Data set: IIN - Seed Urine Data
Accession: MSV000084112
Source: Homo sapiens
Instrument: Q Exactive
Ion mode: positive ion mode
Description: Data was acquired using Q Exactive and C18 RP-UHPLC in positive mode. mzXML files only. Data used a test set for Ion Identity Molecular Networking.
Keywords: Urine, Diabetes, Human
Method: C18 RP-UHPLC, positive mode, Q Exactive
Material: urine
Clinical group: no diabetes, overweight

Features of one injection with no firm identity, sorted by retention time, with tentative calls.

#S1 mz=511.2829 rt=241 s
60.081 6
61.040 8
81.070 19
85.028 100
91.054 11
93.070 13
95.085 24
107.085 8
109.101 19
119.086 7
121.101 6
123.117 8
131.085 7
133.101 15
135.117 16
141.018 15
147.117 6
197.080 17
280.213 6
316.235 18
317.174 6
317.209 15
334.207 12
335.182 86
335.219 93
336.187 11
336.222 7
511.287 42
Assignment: By mass alone: 147.117 C11H15+, 141.018 C6H5O4+, 135.117 C10H15+, 133.101 C10H13+, 131.085 C10H11+, 123.117 C9H15+, 121.101 C9H13+, 119.086 C9H11+, 109.101 C8H13+, 107.085 C8H11+, 95.085 C7H11+, 93.070 C7H9+, 91.054 C7H7+, 85.028 C4H5O2+, 81.070 C6H9+, 60.081 C3H10N+.

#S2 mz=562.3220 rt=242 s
60.081 13 C3H10N+
67.054 5 C5H7+
69.070 4 C5H9+
81.070 7 C6H9+
85.028 100 C4H5O2+
95.085 6 C7H11+
109.101 7 C8H13+
123.117 5 C9H15+
133.101 5 C10H13+
147.116 4 C11H15+
189.164 16 C14H21+
207.175 5 C14H23O+
386.290 86 C21H40NO5+
387.293 9
562.323 23 C27H48NO11+ precursor
Assignment: C27H48NO11+; most likely C27H47NO11 as [M+H]+. No structure assigned.

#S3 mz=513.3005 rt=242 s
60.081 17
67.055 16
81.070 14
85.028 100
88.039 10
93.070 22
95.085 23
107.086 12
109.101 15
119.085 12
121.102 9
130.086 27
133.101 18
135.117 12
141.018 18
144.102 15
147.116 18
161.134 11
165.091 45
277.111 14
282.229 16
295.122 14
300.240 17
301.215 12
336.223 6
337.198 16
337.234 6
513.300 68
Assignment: By mass alone: 147.116 C11H15+, 144.102 C7H14NO2+, 141.018 C6H5O4+, 135.117 C10H15+, 133.101 C10H13+, 121.102 C9H13+, 119.085 C9H11+, 109.101 C8H13+, 107.086 C8H11+, 95.085 C7H11+, 93.070 C7H9+, 88.039 C3H6NO2+, 85.028 C4H5O2+, 81.070 C6H9+, 67.055 C5H7+, 60.081 C3H10N+. Candidate ion formulas, none certain: C22H45N2O11+ (96% of fragment height).

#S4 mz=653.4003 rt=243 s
84.044 12 C4H6NO+
98.060 4 C5H8NO+
126.055 53 C6H8NO2+
138.055 95 C7H8NO2+
144.065 18 C6H10NO3+
168.065 37 C8H10NO3+
186.076 40 C8H12NO4+
204.087 100 C8H14NO5+
222.097 5 C8H16NO6+
414.301 4 C26H40NO3+
Assignment: [M+H]+ of C34H56N2O10; a weak lead is CC(=O)NC1C(OC2CCC3(C)C(C2)CC(O)C2C3CCC3(C)C(C(C)CCC(=O)NCC(=O)O)CCC23)OC(CO)C(O)C1O or something close to it. Likely class: Steroids and steroid derivatives.
Chance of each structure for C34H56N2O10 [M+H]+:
  CC(=O)NC1C(OC2CC3CC(O)CCC3(C)C3CCC4(C)C(C(C)CCC(=O)NCC(=O)O)CCC4C23)OC(CO)C(O)C1O, p=0.30
  CC(=O)NC1C(OC2CCC3(C)C(C2)CC(O)C2C3CCC3(C)C(C(C)CCC(=O)NCC(=O)O)CCC23)OC(CO)C(O)C1O, p=0.20
  not listed, p=0.50

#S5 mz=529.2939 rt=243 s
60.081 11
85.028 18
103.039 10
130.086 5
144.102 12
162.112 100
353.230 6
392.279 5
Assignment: By mass alone: 162.112 C7H16NO3+, 144.102 C7H14NO2+, 103.039 C4H7O3+, 85.028 C4H5O2+, 60.081 C3H10N+. Candidate ion formulas, none certain: C26H45N2O7S+ (100% of fragment height).

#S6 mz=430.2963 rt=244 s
76.039 26 C2H6NO2+
81.070 31 C6H9+
85.028 38 C4H5O2+
95.085 43 C7H11+
97.101 25 C7H13+
105.070 18 C8H9+
107.085 26 C8H11+
109.101 32 C8H13+
113.060 50 C6H9O2+
114.066 22
125.096 42 C8H13O+
131.085 20 C10H11+
133.101 20 C10H13+
135.117 20 C10H15+
145.101 20 C11H13+
147.116 21 C11H15+
159.117 25 C12H15+
161.133 23 C12H17+
173.132 26 C13H17+
219.138 33 C14H19O2+
236.164 21 C14H22NO2+
237.148 20 C14H21O3+
237.185 49 C15H25O2+
253.179 21 C15H25O3+
255.159 100 C14H23O4+
294.242 26 C18H32NO2+
337.252 19 C24H33O+ (C2H7NO3 lost)
412.285 23 C26H38NO3+ (H2O lost)
Assignment: [M+H-2H2O]+ of C26H43NO6, probably glycohyocholic acid, CC(CCC(=O)NCC(=O)O)C1CCC2C3C(O)C(O)C4CC(O)CCC4(C)C3CCC12C. Likely class: Steroids and steroid derivatives. This scan alone may not settle the call.
Chance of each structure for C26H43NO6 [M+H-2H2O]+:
  glycohyocholic acid, CC(CCC(=O)NCC(=O)O)C1CCC2C3C(O)C(O)C4CC(O)CCC4(C)C3CCC12C, p=0.75
  not listed, p=0.25

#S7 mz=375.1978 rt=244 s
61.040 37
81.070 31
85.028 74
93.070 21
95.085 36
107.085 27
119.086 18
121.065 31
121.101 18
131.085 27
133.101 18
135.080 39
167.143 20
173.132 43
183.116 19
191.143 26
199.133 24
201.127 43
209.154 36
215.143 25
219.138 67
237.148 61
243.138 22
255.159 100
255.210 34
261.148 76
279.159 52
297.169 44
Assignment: By mass alone: 173.132 C13H17+, 135.080 C9H11O+, 133.101 C10H13+, 131.085 C10H11+, 121.101 C9H13+, 121.065 C8H9O+, 119.086 C9H11+, 107.085 C8H11+, 95.085 C7H11+, 93.070 C7H9+, 85.028 C4H5O2+, 81.070 C6H9+.

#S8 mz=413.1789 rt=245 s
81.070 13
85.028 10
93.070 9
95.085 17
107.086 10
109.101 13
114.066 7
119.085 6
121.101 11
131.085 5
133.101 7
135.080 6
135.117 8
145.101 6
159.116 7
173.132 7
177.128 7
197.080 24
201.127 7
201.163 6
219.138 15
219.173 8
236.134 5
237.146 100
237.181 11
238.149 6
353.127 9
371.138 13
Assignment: Neutral losses: C6H8O6 to 237.146. By mass alone: 173.132 C13H17+, 159.116 C12H15+, 145.101 C11H13+, 135.117 C10H15+, 135.080 C9H11O+, 133.101 C10H13+, 131.085 C10H11+, 121.101 C9H13+, 119.085 C9H11+, 114.066 C4H8N3O+, 109.101 C8H13+, 107.086 C8H11+, 95.085 C7H11+, 93.070 C7H9+, 85.028 C4H5O2+, 81.070 C6H9+.

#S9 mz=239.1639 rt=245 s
67.055 11 C5H7+
69.070 6 C5H9+
79.054 7 C6H7+
81.070 14 C6H9+
91.054 6 C7H7+
93.070 10 C7H9+
95.085 17 C7H11+
105.070 18 C8H9+
107.085 8 C8H11+
109.101 10 C8H13+
119.085 28 C9H11+
123.080 10 C8H11O+
133.101 15 C10H13+
137.096 7 C9H13O+
145.101 5 C11H13+ (C3H10O3 lost)
147.080 8
147.117 7 C11H15+ (C3H8O3 lost)
151.075 19 C9H11O2+ (C5H12O lost)
161.132 13 C12H17+ (C2H6O3 lost)
163.075 16
165.091 9 C10H13O2+ (C4H10O lost)
175.148 40 C13H19+ (CH2O2 + H2O lost)
185.132 9 C14H17+ (3 H2O lost)
193.159 76 C13H21O+ (CH2O2 lost)
203.143 18 C14H19O+ (2 H2O lost)
221.154 100 C14H21O2+ (H2O lost)
222.157 6
239.163 7 C14H23O3+ precursor
Assignment: [M+H]+ of C14H22O3; a weak lead is 3,4-Dimethyl-5-pentyl-2-furanpropanoic acid, CCCCCc1oc(CCC(=O)O)c(C)c1C or something close to it.
Chance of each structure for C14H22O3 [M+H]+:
  3,4-Dimethyl-5-pentyl-2-furanpropanoic acid, CCCCCc1oc(CCC(=O)O)c(C)c1C, p=0.28
  not listed, p=0.72

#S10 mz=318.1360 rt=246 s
67.054 7 C5H7+
69.070 4 C5H9+
74.006 4 C2H4NS+
76.022 10 C2H6NS+
81.070 13 C6H9+
84.044 10 C4H6NO+
85.028 6 C4H5O2+
93.070 10 C7H9+
95.085 25 C7H11+
107.085 6 C8H11+
109.101 14 C8H13+
116.016 7 C4H6NOS+
118.032 10 C4H8NOS+
119.086 9 C9H11+
120.995 9 C3H5O3S+
122.027 86 C3H8NO2S+
130.050 37 C5H8NO3+
133.101 6 C10H13+
135.116 6 C10H15+
137.096 12 C9H13O+
146.027 7 C5H8NO2S+
148.060 5 C5H10NO4+
155.107 5 C9H15O2+
161.060 16 C10H9O2+
162.022 100 C5H8NO3S+
164.038 43 C5H10NO3S+
247.170 6
301.179 4
Assignment: Best ion formula, uncertain: C14H24NO5S+.

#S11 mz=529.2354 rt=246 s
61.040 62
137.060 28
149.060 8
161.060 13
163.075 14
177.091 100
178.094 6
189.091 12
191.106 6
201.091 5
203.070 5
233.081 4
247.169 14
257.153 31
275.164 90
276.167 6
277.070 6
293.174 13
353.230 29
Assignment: Candidate ion formulas, none certain: C28H37N2O6S+ (100% of fragment height).

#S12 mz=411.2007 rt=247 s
67.055 11 C5H7+
69.070 14 C5H9+
81.070 27 C6H9+
85.028 25 C4H5O2+
91.054 11 C7H7+
93.070 93 C7H9+
95.085 38 C7H11+
105.070 18 C8H9+
107.085 83 C8H11+
109.101 100 C8H13+
113.023 11 C5H5O3+
114.066 11
119.085 31 C9H11+
121.101 22 C9H13+
131.085 12 C10H11+
133.101 40 C10H13+
135.117 92 C10H15+
145.101 10 C11H13+
147.117 34 C11H15+
161.096 12 C11H13O+
173.132 14 C13H17+
175.148 19 C13H19+
179.106 14 C11H15O2+
189.164 59 C14H21+
199.169 11 C12H23O2+
217.159 22 C15H21O+
235.131 32
235.168 11
Assignment: Best ion formula, uncertain: C21H31O8+.

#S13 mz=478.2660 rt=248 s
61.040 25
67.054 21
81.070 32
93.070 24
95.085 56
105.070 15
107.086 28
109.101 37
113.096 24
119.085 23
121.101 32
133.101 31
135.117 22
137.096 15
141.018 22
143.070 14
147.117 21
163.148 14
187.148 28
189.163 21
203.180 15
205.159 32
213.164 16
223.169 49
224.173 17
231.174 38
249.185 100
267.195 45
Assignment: By mass alone: 163.148 C12H19+, 147.117 C11H15+, 143.070 C7H11O3+, 137.096 C9H13O+, 135.117 C10H15+, 133.101 C10H13+, 121.101 C9H13+, 119.085 C9H11+, 113.096 C7H13O+, 109.101 C8H13+, 107.086 C8H11+, 105.070 C8H9+, 95.085 C7H11+, 93.070 C7H9+, 81.070 C6H9+, 67.054 C5H7+. Candidate ion formulas, none certain: C22H40NO10+ (96% of fragment height).

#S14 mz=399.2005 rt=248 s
60.081 15
67.054 10 C5H7+
69.070 23 C5H9+
79.055 8 C6H7+
81.070 17 C6H9+
83.086 9 C6H11+
84.081 10
85.028 48 C4H5O2+
93.070 16 C7H9+
95.085 18 C7H11+
105.070 8 C8H9+
107.049 100 C7H7O+
107.085 12 C8H11+
109.101 10 C8H13+
119.086 13 C9H11+
121.101 10 C9H13+
131.085 8 C10H11+
133.101 9 C10H13+
135.080 7 C9H11O+
135.117 15 C10H15+
145.101 8 C11H13+
153.127 20 C10H17O+
159.117 7 C12H15+
161.133 12 C12H17+
187.148 9 C14H19+
205.158 12 C14H21O+
221.153 7 C14H21O2+
223.169 17 C14H23O2+
Assignment: Best ion formula, uncertain: C20H31O8+.

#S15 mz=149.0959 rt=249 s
55.018 8 C3H3O+ (C7H10 lost)
67.054 10 C5H7+ (C5H6O lost)
79.054 31 C6H7+ (C4H6O lost)
81.070 10 C6H9+ (C4H4O lost)
86.060 100
90.037 5
91.054 13 C7H7+ (C3H6O lost)
93.070 51 C7H9+ (C3H4O lost)
105.033 18 C7H5O+ (C3H8 lost)
105.070 15 C8H9+ (C2H4O lost)
107.049 8 C7H7O+ (C3H6 lost)
107.086 21 C8H11+ (C2H2O lost)
108.044 38
121.065 6 C8H9O+ (C2H4 lost)
121.101 24 C9H13+ (CO lost)
126.055 47
131.086 14 C10H11+ (H2O lost)
149.096 43 C10H13O+ precursor
Assignment: Ion formula C10H13O+; adduct and structure open. Possibly formed in the source.

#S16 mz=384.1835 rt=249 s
60.081 17 C3H10N+
67.055 33 C5H7+
70.065 16 C4H8N+
79.054 15 C6H7+
81.070 31 C6H9+
85.028 96 C4H5O2+
88.039 14 C3H6NO2+
91.054 13 C7H7+
93.070 23 C7H9+
95.085 33 C7H11+
97.011 11 C5H5S+
105.070 14 C8H9+
107.085 24 C8H11+
109.101 23 C8H13+
114.055 57 C5H8NO2+
119.086 14 C9H11+
121.101 20 C9H13+
131.085 13 C10H11+
133.101 15 C10H13+
135.117 13 C10H15+
142.050 19 C6H8NO3+
145.101 11 C11H13+
159.117 12 C12H15+
160.061 100 C6H10NO4+
161.133 14 C12H17+
163.148 14 C12H19+
173.132 12 C13H17+
320.167 13 C18H26NO2S+ (CH2O2 + H2O lost)
Assignment: Best ion formula, uncertain: C19H30NO5S+. Another ion of the same compound would help confirm this.

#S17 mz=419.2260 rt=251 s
55.055 11 C4H7+
67.054 26 C5H7+
69.070 26 C5H9+
81.070 71 C6H9+
83.086 34 C6H11+
85.028 17 C4H5O2+
93.070 20 C7H9+
95.085 87 C7H11+
97.101 44 C7H13+
105.070 13 C8H9+
107.085 21 C8H11+
109.101 85 C8H13+
119.085 28 C9H11+
121.101 25 C9H13+
123.117 56 C9H15+
133.101 39 C10H13+
135.117 14 C10H15+
137.096 13 C9H13O+
147.117 26 C11H15+
151.112 14 C10H15O+
161.133 13 C12H17+
179.179 37 C13H23+
189.164 100 C14H21+
197.190 40 C13H25O+
207.174 98 C14H23O+
225.185 44 C14H25O2+
243.195 19 C14H27O3+
305.175 14 C18H25O4+
Assignment: C20H35O9+; most likely C20H34O9 as [M+H]+. No structure assigned.

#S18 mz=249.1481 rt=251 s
55.055 18 C4H7+
67.054 23 C5H7+
69.070 26 C5H9+
79.054 18 C6H7+
81.070 39 C6H9+
91.054 29 C7H7+
93.070 81 C7H9+
95.085 43 C7H11+
105.070 33 C8H9+
107.085 46 C8H11+
109.101 47 C8H13+
119.085 42 C9H11+
121.065 30 C8H9O+
121.101 55 C9H13+
133.101 42 C10H13+
135.117 57 C10H15+
147.117 24 C11H15+
153.055 24 C8H9O3+ (C7H12 lost)
153.128 46 C10H17O+ (C5H4O2 lost)
161.096 25 C11H13O+ (C4H8O2 lost)
165.055 100 C9H9O3+ (C6H12 lost)
182.050 19
189.091 24 C12H13O2+ (C3H8O lost)
189.164 27
203.143 18 C14H19O+ (CH2O2 lost)
207.101 55 C12H15O3+ (C3H6 lost)
231.140 66
249.148 18 C15H21O3+ precursor
Assignment: C15H21O3+; most likely C15H20O3 as [M+H]+. No structure assigned.

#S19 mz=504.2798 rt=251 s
60.081 8 C3H10N+
69.070 9 C5H9+
83.086 7 C6H11+
85.028 100 C4H5O2+
149.133 6 C11H17+
167.143 5 C11H19O+
269.174 13 C15H25O4+
275.200 7 C18H27O2+
293.209 4
327.214 5
328.248 55 C18H34NO4+
329.253 5
504.279 21 C24H42NO10+ precursor
Assignment: Best ion formula, uncertain: C24H42NO10+. This scan alone may not settle the call.
